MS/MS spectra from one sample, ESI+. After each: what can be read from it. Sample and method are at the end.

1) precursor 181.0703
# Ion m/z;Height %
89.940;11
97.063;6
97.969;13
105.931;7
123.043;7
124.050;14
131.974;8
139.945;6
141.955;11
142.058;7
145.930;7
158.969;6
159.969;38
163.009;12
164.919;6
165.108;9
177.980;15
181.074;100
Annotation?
Reads as inorganic or metal-containing ion. A better scan would help confirm this. Eluted at 92 s.

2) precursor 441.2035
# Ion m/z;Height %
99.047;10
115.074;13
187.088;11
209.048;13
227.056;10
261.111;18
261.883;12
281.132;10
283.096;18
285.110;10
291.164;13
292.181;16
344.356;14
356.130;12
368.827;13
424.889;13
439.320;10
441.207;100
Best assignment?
Tentative composition C20H34NaO9+. This ion alone may not settle the call. Eluted at 247 s.

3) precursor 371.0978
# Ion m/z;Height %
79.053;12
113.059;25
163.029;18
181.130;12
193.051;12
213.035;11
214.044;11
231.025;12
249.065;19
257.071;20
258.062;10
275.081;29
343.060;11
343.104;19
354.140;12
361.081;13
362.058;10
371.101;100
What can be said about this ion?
Losses from the precursor: CO to 343.104. Formula candidates: C13H21N2NaO7P+ (77% of fragment height). Eluted at 275 s.

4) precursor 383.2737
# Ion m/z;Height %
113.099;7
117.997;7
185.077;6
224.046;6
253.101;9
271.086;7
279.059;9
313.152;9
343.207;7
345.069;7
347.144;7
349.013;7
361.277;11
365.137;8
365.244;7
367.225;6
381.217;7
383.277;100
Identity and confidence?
Tentative composition C20H40NaO5+. This ion alone may not settle the call. Eluted at 342 s.

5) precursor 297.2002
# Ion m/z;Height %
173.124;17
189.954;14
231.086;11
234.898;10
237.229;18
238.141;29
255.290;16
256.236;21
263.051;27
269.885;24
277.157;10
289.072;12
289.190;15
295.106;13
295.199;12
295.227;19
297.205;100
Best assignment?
Tentative composition C15H30NaO4+. This ion alone may not settle the call. Some main peaks are unassigned, so the spectrum may be mixed. Eluted at 349 s.

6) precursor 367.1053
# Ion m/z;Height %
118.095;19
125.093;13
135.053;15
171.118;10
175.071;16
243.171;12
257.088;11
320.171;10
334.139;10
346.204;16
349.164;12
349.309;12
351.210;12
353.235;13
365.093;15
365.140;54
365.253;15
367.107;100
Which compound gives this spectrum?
Tentative composition C20H21ClNaO3+. This ion alone may not settle the call. Eluted at 378 s.

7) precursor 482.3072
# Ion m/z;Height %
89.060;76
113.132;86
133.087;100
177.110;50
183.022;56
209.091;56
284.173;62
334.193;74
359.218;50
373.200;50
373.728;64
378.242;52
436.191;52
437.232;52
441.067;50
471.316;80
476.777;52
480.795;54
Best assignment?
Tentative composition C26H44NO7+. The call may need more than this one scan. Eluted at 428 s.

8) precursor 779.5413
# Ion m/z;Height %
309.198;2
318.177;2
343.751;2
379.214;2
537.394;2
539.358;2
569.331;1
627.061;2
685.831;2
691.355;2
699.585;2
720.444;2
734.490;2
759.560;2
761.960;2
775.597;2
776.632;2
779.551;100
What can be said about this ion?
Tentative composition C39H80NaO13+. This ion alone may not settle the call. Eluted at 451 s.

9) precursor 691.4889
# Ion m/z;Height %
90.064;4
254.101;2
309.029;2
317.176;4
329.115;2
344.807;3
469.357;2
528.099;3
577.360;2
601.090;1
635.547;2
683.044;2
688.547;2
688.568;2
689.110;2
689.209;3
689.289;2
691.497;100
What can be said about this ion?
Tentative composition C35H72NaO11+. This ion alone may not settle the call. Eluted at 455 s.

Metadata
Organism: Homo sapiens
Acquired on: maXis
Sample metadata: material: skin swab, lower back; method: reverse phase C18, positive ESI, Maxis Impact II; time: Week 5; clinical group: healthy
Dataset: Lululemon clothes study
Accession: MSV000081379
